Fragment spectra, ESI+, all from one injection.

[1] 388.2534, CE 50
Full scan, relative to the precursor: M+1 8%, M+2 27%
m=61.028 i=576 [C2H5O2+], m=89.060 i=999 [C4H9O2+], m=253.113 i=802, m=287.223 i=766
Annotation?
[M+NH4]+ of C16H34O9; best candidate, uncertain: Octaethylene glycol, OCCOCCOCCOCCOCCOCCOCCOCCO. Observed at 19.9 min.
Chance of each structure for C16H34O9 [M+NH4]+: Octaethylene glycol, OCCOCCOCCOCCOCCOCCOCCOCCO (65%) | none of these (35%)

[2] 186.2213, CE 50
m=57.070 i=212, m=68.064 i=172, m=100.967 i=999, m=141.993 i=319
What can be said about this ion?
Best ion formula, uncertain: C12H28N+. Much of the strong signal is not assigned to this ion. The spectrum may be mixed. Observed at 19.8 min.

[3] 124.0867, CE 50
m=42.034 i=999 [C2H4N+ (C4H6N2 lost)], m=48.918 i=58, m=83.060 i=147 [C4H7N2+ (C2H3N lost)], m=94.087 i=60, m=124.087 i=482 [precursor]
What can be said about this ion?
[M+H]+ of C6H9N3; a weak lead is 3,3'-Iminobispropanenitrile, N#CCCNCCC#N or something close to it. Likely class: Organonitrogen compounds. The spectrum may be mixed. Observed at 19.8 min.
Chance of each structure for C6H9N3 [M+H]+: 3,3'-Iminobispropanenitrile, N#CCCNCCC#N (49%) | 2,5-dimethylpyrimidin-4-amine, Cc1ncc(C)c(N)n1 (6%) | none of these (45%)

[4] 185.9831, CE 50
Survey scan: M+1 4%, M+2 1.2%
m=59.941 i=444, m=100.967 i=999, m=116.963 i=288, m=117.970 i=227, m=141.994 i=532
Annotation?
Reads as inorganic or metal-containing ion. Observed at 19.8 min.

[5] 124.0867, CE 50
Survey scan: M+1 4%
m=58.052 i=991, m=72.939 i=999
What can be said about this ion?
The ion is C6H10N3+. This scan alone may not settle the call. Observed at 19.9 min.

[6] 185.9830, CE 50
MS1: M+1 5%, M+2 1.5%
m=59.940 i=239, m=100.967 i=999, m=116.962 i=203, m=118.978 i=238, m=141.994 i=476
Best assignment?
Reads as inorganic or metal-containing ion. Observed at 19.9 min.

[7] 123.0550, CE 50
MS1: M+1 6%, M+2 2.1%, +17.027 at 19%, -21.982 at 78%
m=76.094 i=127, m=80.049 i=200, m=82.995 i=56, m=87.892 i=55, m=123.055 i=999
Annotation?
Ion C6H7N2O+, likely [M+H]+ of C6H6N2O; structure open. Observed at 19.8 min.

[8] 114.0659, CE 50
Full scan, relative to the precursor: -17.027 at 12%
m=44.049 i=860 [C2H6N+ (C2H2N2O lost)], m=71.074 i=208, m=106.970 i=215, m=114.066 i=999 [precursor]
Annotation?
Ion C4H8N3O+, likely [M+H]+ of C4H7N3O; structure open. Observed at 19.8 min.
Chance of each structure for C4H7N3O [M+H]+: Creatinine, CN1CC(=O)NC1=N (26%) | none of these (74%)

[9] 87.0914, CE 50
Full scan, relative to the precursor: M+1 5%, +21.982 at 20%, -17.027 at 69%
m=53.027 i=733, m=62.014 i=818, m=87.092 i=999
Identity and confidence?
The ion is C4H11N2+. This scan alone may not settle the call. Observed at 19.8 min.

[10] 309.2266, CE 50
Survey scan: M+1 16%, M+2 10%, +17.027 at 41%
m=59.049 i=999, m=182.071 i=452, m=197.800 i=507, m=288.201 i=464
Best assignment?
Best ion formula, uncertain: C15H33O6+. Much of the strong signal is not assigned to this ion. Observed at 19.9 min.

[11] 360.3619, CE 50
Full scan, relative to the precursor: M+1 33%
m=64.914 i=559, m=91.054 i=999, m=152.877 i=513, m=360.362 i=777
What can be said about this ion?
Best ion formula, uncertain: C25H46N+. Observed at 20.0 min.

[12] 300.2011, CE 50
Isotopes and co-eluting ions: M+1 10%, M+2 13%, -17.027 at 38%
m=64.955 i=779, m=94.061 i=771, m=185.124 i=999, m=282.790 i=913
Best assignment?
The ion is C12H30NO7+. This scan alone may not settle the call. Much of the strong signal is not assigned to this ion. Observed at 19.8 min.

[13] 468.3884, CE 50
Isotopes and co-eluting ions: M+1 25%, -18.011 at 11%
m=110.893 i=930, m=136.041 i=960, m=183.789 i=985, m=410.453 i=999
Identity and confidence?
Best ion formula, uncertain: C24H54NO7+. This scan alone may not settle the call. Much of the strong signal is not assigned to this ion. Observed at 19.7 min.

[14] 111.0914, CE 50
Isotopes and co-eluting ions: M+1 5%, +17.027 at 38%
m=64.904 i=30, m=70.065 i=213 [C4H8N+ (C2H3N lost)], m=111.091 i=999 [precursor]
Which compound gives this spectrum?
The ion is C6H11N2+. This scan alone may not settle the call. Observed at 19.9 min.

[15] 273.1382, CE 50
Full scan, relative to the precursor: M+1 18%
m=50.044 i=323, m=76.904 i=335, m=99.111 i=351, m=167.073 i=904 [C12H9N+•], m=180.081 i=999 [C13H10N+ (C6H7N lost)], m=195.856 i=338
Identity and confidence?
The ion is C19H17N2+. This scan alone may not settle the call. Observed at 19.9 min.
Chance of each structure for C19H16N2 [M+H]+: N,N'-diphenylbenzenecarboximidamide, c1ccc(N=C(Nc2ccccc2)c2ccccc2)cc1 (15%) | N-(benzhydrylideneamino)aniline, c1ccc(NN=C(c2ccccc2)c2ccccc2)cc1 (7%) | none of these (78%)

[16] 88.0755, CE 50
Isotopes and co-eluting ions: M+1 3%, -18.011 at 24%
m=43.018 i=268 [C2H3O+ (C2H7N lost)], m=70.065 i=437 [C4H8N+ (H2O lost)], m=82.007 i=162, m=88.076 i=999 [precursor]
What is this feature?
Ion C4H10NO+, likely [M+H]+ of C4H9NO; structure open. Observed at 19.8 min.
Chance of each structure for C4H9NO [M+H]+: 2-(1-Aziridinyl)ethanol, OCCN1CC1 (25%) | 3-aminobut-3-en-2-ol, C=C(N)C(C)O (5%) | (1-methylaziridin-2-yl)methanol, CN1CC1CO (5%) | none of these (65%)

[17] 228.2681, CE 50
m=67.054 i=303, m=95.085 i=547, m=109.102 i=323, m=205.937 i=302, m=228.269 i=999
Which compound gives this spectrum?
Best ion formula, uncertain: C15H34N+. The spectrum may be mixed. Observed at 19.9 min.

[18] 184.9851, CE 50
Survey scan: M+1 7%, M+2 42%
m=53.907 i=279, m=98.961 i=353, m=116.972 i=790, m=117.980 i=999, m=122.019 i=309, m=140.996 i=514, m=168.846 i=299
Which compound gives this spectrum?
Reads as inorganic or metal-containing ion. Observed at 19.9 min.

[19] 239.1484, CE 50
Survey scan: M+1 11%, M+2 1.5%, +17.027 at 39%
m=89.060 i=999 [C4H9O2+], m=135.822 i=160, m=172.981 i=158, m=187.156 i=149, m=196.139 i=146
Annotation?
Ion C10H23O6+, likely [M+H]+ of C10H22O6; structure open. Observed at 19.8 min.
Chance of each structure for C10H22O6 [M+H]+: pentaethylene glycol, OCCOCCOCCOCCOCCO (32%) | none of these (68%)

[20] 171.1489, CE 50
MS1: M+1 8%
m=46.065 i=977 [C2H8N+], m=55.054 i=420 [C4H7+], m=72.040 i=213, m=72.044 i=999 [C3H6NO+ (C6H13N lost)], m=83.085 i=245 [C6H11+ from *C1CCCCC1], m=89.071 i=863 [C3H9N2O+ (C6H10 lost)], m=171.149 i=320 [precursor]
What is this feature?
Likely 3-Cyclohexyl-1,1-dimethylurea, CN(C)C(=O)NC1CCCCC1 (C9H18N2O, [M+H]+). Likely class: Organic carbonic acids and derivatives. Observed at 19.9 min.
Chance of each structure for C9H18N2O [M+H]+: 3-Cyclohexyl-1,1-dimethylurea, CN(C)C(=O)NC1CCCCC1 (88%) | none of these (12%)

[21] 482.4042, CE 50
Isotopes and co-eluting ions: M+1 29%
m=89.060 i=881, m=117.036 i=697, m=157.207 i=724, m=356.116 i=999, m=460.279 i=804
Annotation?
Best ion formula, uncertain: C25H56NO7+. This scan alone may not settle the call. Much of the strong signal is not assigned to this ion. Observed at 19.9 min.

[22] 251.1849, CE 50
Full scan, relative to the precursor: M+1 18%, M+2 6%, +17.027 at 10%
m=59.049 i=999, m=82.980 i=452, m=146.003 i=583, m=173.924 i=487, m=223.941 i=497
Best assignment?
The ion is C12H27O5+. This scan alone may not settle the call. Much of the strong signal is not assigned to this ion. Observed at 19.7 min.

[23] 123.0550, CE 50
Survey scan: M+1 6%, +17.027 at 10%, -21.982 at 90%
m=76.094 i=65, m=80.050 i=244 [C5H6N+ (HNCO lost)], m=96.044 i=71 [C5H6NO+ (HCN lost)], m=123.055 i=999 [precursor]
What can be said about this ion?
Ion C6H7N2O+, likely [M+H]+ of C6H6N2O; structure open. Observed at 19.9 min.
Chance of each structure for C6H6N2O [M+H]+: Nicotinamide, NC(=O)c1cccnc1 (32%) | Isonicotinamide, NC(=O)c1ccncc1 (9%) | none of these (59%)

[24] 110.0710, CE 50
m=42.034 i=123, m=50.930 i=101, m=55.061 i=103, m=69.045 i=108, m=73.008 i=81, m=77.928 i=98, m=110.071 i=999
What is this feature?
The ion is C5H8N3+. Observed at 19.8 min.

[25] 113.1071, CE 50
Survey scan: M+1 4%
m=70.066 i=177 [C4H8N+ (C2H5N lost)], m=96.081 i=240 [C6H10N+ (NH3 lost)], m=97.874 i=135, m=113.107 i=999 [precursor]
Which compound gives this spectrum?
Ion C6H13N2+, likely [M+H]+ of C6H12N2; structure open. Observed at 20.0 min.

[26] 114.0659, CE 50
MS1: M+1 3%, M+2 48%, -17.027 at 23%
m=44.049 i=999 [C2H6N+ (C2H2N2O lost)], m=50.909 i=169, m=114.066 i=838 [precursor]
Best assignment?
Likely Creatinine, CN1CC(=O)NC1=N (C4H7N3O, [M+H]+). This scan alone may not settle the call. Observed at 19.8 min.
Chance of each structure for C4H7N3O [M+H]+: Creatinine, CN1CC(=O)NC1=N (80%) | none of these (20%)

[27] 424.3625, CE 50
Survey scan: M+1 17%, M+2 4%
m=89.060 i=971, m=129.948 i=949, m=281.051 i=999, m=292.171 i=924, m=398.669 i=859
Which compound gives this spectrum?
Best ion formula, uncertain: C22H50NO6+. This scan alone may not settle the call. Much of the strong signal is not assigned to this ion. Observed at 19.7 min.

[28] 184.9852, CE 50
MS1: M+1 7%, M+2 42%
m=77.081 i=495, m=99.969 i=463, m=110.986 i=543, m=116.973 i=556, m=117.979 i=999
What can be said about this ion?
Reads as inorganic or metal-containing ion. Observed at 19.8 min.

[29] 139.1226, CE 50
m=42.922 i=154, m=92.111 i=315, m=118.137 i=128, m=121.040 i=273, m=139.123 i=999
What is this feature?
The ion is C8H15N2+. This scan alone may not settle the call. The spectrum may be mixed. Observed at 19.8 min.

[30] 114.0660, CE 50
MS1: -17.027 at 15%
m=44.049 i=746 [C2H6N+ (C2H2N2O lost)], m=46.982 i=154, m=78.946 i=177, m=83.049 i=156, m=114.066 i=999 [precursor]
Best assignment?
Ion C4H8N3O+, likely [M+H]+ of C4H7N3O; structure open. Observed at 19.9 min.
Chance of each structure for C4H7N3O [M+H]+: Creatinine, CN1CC(=O)NC1=N (26%) | N-methoxy-1H-imidazol-5-amine, CONc1cnc[nH]1 (4%) | none of these (70%)

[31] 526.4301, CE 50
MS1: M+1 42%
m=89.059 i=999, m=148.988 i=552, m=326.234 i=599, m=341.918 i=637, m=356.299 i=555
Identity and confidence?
Best ion formula, uncertain: C27H60NO8+. This scan alone may not settle the call. Much of the strong signal is not assigned to this ion. Observed at 19.9 min.

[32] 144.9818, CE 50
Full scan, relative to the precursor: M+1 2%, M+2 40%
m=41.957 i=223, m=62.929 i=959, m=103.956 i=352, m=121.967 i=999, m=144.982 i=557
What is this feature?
Reads as inorganic or metal-containing ion. Observed at 19.8 min.

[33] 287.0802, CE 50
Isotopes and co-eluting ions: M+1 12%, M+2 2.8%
m=81.070 i=329 [C6H9+], m=97.005 i=371 [CH6O3P+], m=101.945 i=229, m=177.067 i=999 [C7H14O3P+], m=180.081 i=780
Which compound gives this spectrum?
Ion C9H21O6P2+, likely [M+H]+ of C9H20O6P2; structure open. Observed at 19.9 min.
Chance of each structure for C9H20O6P2 [M+H]+: CCC1(COP(C)(=O)OC)COP(C)(=O)OC1 (31%) | none of these (69%)

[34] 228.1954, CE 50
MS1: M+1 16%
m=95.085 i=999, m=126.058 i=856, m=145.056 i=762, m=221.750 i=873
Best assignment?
The ion is C13H26NO2+. Much of the strong signal is not assigned to this ion. Observed at 19.8 min.

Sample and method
Acquired on: Thermo Orbitrap Exploris 240
Run type: blank
Data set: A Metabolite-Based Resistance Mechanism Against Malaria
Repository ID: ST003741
